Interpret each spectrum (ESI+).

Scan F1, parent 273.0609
110.0695 136
131.0604 153 C8H7N2+ loss of C4H2N2O4
144.0563 166 C10H8O+•
157.0745 144 C10H9N2+ loss of C2N2O4
158.0728 167
172.0495 120 C9H6N3O+ loss of C3H3NO3
184.0463 133
200.0445 200 C10H6N3O2+ loss of C2H3NO2
202.0614 999
228.0399 988 C11H6N3O3+ loss of CH3NO
229.0433 127
230.0547 184 C11H8N3O3+ loss of HNCO
246.0489 848 C11H8N3O4+ loss of HCN
273.0605 457 precursor
Annotation: C12H9N4O4+; most likely C12H8N4O4 as [M+H]+. No structure assigned. Confidence 0.76. Retention 111 s.
Chance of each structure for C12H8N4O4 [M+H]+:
- 0.15 7-methyl-2,4-dioxo-1H-benzo[g]pteridine-8-carboxylic acid, Cc1cc2nc3c(=O)[nH]c(=O)[nH]c3nc2cc1C(=O)O
- 0.09 5-methyl-[1,3]benzodioxolo[5,6-g]pteridine-7,9-dione, Cn1c2nc(=O)[nH]c(=O)c-2nc2cc3c(cc21)OCO3
- 0.08 N#Cc1cnn(-c2cc(C(=O)O)cc(C(=O)O)c2)c1N
- 0.03 O=C(O)c1ccc2nc(-n3cc(C(=O)O)cn3)[nH]c2c1
- 0.65 none of these

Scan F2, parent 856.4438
186.1259 160
214.1205 140 C12H14N4+•
284.1237 820
369.2109 237
397.2099 451 C23H29N2O4+
468.2798 128
496.2761 371
610.3159 145
625.3221 128
625.3583 151
643.3290 999
644.3323 316
709.3882 137
856.4388 232 precursor
Annotation: C37H62N9O14+; most likely C37H61N9O14 as [M+H]+. No structure assigned. Class: Carboxylic acids and derivatives. Confidence 0.80. Retention 114 s.
Chance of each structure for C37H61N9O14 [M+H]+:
- 0.07 CCC(C)C(NC(=O)C(CCC(=O)O)NC(=O)CNC(=O)C1CCCN1C(=O)C(NC(=O)C(N)CC(N)=O)C(C)C)C(=O)NC(C(=O)NC(CCC(=O)O)C(=O)O)C(C)C (in silico)
- 0.04 CC(C)CC(NC(=O)C(CCC(=O)O)NC(=O)CNC(=O)C1CCCN1C(=O)C(NC(=O)C(N)CC(N)=O)C(C)C)C(=O)NC(C(=O)NC(CCC(=O)O)C(=O)O)C(C)C (in silico)
- 0.89 none of these

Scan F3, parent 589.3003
343.1660 999 C22H21N3O+•
344.1706 260
345.1712 11
466.2327 59 C26H32N3O5+ loss of C7H9NO
467.2392 41
468.2469 30
469.2550 14
Annotation: Tentatively C=CC1=C(C)C(CC2=NC(=Cc3[nH]c(CC4NC(=O)C(C)=C4CC)c(C)c3CCC(=O)O)C(CCC(=O)O)=C2C)NC1=O (C33H40N4O6, [M+H]+). Class: Tetrapyrroles and derivatives. Confidence 0.55. Retention 132 s.
Chance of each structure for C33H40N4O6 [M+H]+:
- 0.55 C=CC1=C(C)C(CC2=NC(=Cc3[nH]c(CC4NC(=O)C(C)=C4CC)c(C)c3CCC(=O)O)C(CCC(=O)O)=C2C)NC1=O
- 0.45 none of these

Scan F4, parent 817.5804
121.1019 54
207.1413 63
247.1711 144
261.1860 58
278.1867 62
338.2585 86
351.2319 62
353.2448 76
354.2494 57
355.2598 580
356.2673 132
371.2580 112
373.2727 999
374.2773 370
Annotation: Composition C48H81O10+; not identified further. This scan alone may not settle the call. Retention 144 s.

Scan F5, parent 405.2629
119.0845 300 C9H11+
145.1007 307 C11H13+
157.1001 224 C12H13+
159.1168 226 C12H15+
199.1480 364 C15H19+
209.1320 494 C16H17+ loss of C8H20O5
213.1631 402 C16H21+ loss of C8H16O5
227.1427 338 C16H19O+ loss of C8H18O4
229.1595 438
307.2055 315 C22H27O+ loss of C2H10O4
323.2354 999 C23H31O+ loss of CH6O4
333.2199 238 C24H29O+ loss of H8O4
351.2305 679 C24H31O2+ loss of 3 H2O
369.2427 543
Annotation: C24H37O5+; most likely C24H36O5 as [M+H]+. No structure assigned. Class: Steroids and steroid derivatives. Confidence 0.89. Retention 145 s.
Chance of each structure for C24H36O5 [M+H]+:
- 0.10 7beta-hydroxy-3,12-dioxo-5beta-cholan-24-oate, CC(CCC(=O)O)C1CCC2C3C(O)CC4CC(=O)CCC4(C)C3CC(=O)C12C
- 0.90 none of these

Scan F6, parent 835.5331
81.0686 104 C6H9+
103.0410 111
167.0717 242
347.1366 104
355.2593 143 C22H36NaO2+
415.3150 122 C25H44NaO3+
427.1807 109
429.1511 172
429.1997 136
429.2602 999
430.2591 211
431.2757 260
432.2809 104
481.2129 125
Annotation: Tentative composition C48H76NaO10+. This scan alone may not settle the call. Confidence 0.83. Retention 161 s.

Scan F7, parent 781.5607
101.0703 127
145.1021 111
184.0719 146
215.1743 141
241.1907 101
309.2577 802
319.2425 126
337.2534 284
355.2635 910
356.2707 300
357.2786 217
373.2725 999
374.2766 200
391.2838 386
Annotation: Composition C48H77O8+; not identified further. This scan alone may not settle the call. Retention 180 s.

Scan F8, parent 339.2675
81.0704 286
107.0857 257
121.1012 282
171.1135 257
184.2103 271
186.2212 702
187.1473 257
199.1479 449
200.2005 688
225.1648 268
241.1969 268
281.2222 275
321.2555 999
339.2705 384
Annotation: Tentative composition C24H35O+. May be an in-source fragment. Much of the strong signal is not assigned to this ion. Retention 194 s.

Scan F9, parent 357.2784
95.0848 498 C7H11+
105.0695 529 C8H9+
107.0850 718 C8H11+
119.0853 747 C9H11+
121.1004 633 C9H13+
133.1008 682 C10H13+
135.1159 769 C10H15+
145.1022 474
147.1183 596
159.1154 712 C12H15+ loss of C12H22O2
213.1627 492 C16H21+ loss of C8H16O2
215.1788 633 C16H23+ loss of C8H14O2
337.2514 999
355.2617 446
Annotation: Composition C24H37O2+; not identified further. May be an in-source fragment. Confidence 0.99. Retention 196 s.

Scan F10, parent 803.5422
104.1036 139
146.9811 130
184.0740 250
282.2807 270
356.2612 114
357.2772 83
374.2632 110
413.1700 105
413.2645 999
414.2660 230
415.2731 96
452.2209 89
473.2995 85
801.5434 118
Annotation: Tentative composition C48H76NaO8+. Retention 198 s.

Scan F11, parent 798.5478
72.0925 53
86.1040 57
184.0723 441 C5H15NO4P+
264.2690 71
266.2850 93
308.2937 99 C20H38NO+
309.2960 57
326.3006 143
520.5148 84
521.5087 55
538.4509 107
538.5187 999 C34H68NO3+
539.5245 398
540.5195 86
Annotation: Likely the lipid PI-Cer 34:0;O3 (C40H80NO12P, [M+H]+). Confidence 0.76. Retention 290 s.

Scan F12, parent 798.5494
83.0856 104 C6H11+
146.9808 112
184.0727 999 C5H15NO4P+
186.0864 65
264.2691 154
305.9776 67
326.3064 220
327.3022 112 C24H39+
520.5097 77
521.5206 72
538.5182 915 C34H68NO3+
539.5223 331
602.5786 87
796.5858 88
Annotation: Tentatively the lipid PI-Cer 34:0;O3 (C40H80NO12P, [M+H]+). Confidence 0.59. Retention 327 s.

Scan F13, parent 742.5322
86.0967 54 C5H12N+
104.1080 40
124.9974 51
146.9805 245 C2H5NaO4P+
164.9924 30
184.0731 999
185.0789 48
537.4858 58 C34H65O4+
538.4852 37
539.4863 30
557.4660 29
559.4648 108
683.4575 66 C36H69NaO8P+ loss of C3H9N
742.5339 75 precursor
Annotation: Tentative composition C39H78NNaO8P+. Class: Glycerophospholipids. Confidence 0.82. Retention 358 s.

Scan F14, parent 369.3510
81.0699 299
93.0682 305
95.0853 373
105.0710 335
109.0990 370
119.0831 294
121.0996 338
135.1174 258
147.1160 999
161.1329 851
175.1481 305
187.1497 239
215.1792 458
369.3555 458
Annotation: Composition C27H45+; not identified further. Retention 372 s.

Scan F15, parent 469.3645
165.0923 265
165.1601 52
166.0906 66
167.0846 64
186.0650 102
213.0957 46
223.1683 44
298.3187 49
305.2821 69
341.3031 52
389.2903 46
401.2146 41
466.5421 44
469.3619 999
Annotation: Composition C29H50NaO3+; not identified further. This ion alone may not settle the call. Retention 396 s.

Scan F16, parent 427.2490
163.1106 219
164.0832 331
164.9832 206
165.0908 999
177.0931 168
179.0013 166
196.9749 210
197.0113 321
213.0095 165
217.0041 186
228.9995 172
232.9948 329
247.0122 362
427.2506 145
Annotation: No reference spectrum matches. No confident formula. Small ions: 165.0908 C10H13O2+. Retention 410 s.

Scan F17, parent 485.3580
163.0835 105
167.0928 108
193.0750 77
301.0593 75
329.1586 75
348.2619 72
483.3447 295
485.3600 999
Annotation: Tentative composition C29H50NaO4+. This ion alone may not settle the call. Retention 420 s.

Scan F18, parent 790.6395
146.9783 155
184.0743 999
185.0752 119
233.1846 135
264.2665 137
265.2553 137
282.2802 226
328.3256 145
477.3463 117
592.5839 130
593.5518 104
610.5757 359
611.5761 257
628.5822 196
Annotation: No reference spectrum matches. No confident formula. Neutral losses: C6H12O6 to 610.5757. Retention 421 s.

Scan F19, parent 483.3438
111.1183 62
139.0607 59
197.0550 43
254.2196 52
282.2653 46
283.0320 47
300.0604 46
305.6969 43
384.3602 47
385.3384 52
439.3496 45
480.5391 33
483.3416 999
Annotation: Tentative composition C29H48NaO4+. This ion alone may not settle the call. Retention 427 s.

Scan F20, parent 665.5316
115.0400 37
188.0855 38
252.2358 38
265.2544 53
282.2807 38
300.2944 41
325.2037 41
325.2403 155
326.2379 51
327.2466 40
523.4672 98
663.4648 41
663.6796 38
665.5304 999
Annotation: Tentative composition C38H74NaO7+. This spectrum alone may not be enough to confirm it. Retention 436 s.

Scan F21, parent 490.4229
45.9185 46
135.0766 52
136.0862 49
147.0798 54 C10H11O+
148.0802 51
149.1005 68
165.0909 450 C10H13O2+
166.0964 67
188.9796 43
189.1286 66
207.1012 999 C12H15O3+
208.1077 131 C12H16O3+•
413.3734 61
427.1693 44
Annotation: Likely alpha-TOCHOPHERYL ACETATE, CC(=O)Oc1c(C)c(C)c2c(c1C)CCC(C)(CCCC(C)CCCC(C)CCCC(C)C)O2 or a close isomer (C31H52O3, [M+NH4]+). This scan alone may not settle the call. Confidence 0.77. Retention 450 s.
Chance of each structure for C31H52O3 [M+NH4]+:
- 0.20 alpha-TOCHOPHERYL ACETATE, CC(=O)Oc1c(C)c(C)c2c(c1C)CCC(C)(CCCC(C)CCCC(C)CCCC(C)C)O2
- 0.08 CC(=O)Oc1c(C)c(C)c2c(c1C)CCC(C)(CCCCC(C)CCCC(C)CCC(C)C)O2
- 0.08 CCCCCCCCCCCCCCCCC1(C)CCc2c(C)c(OC(C)=O)c(C)c(C)c2O1
- 0.05 CCC(CCCC(C)CCCC(C)C)CCC1(C)CCc2c(C)c(OC(C)=O)c(C)c(C)c2O1
- 0.04 CCC(C)CCCC(C)CCCC(C)CCC1(C)CCc2c(C)c(OC(C)=O)c(C)c(C)c2O1
- 0.55 none of these

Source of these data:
Source: Mus musculus
Mass spectrometer: impact
This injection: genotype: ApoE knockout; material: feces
Dataset: ApoE-Knockout Mice Hypoxia Antibiotics
Keywords: Fecal, Mouse, Hypoxia
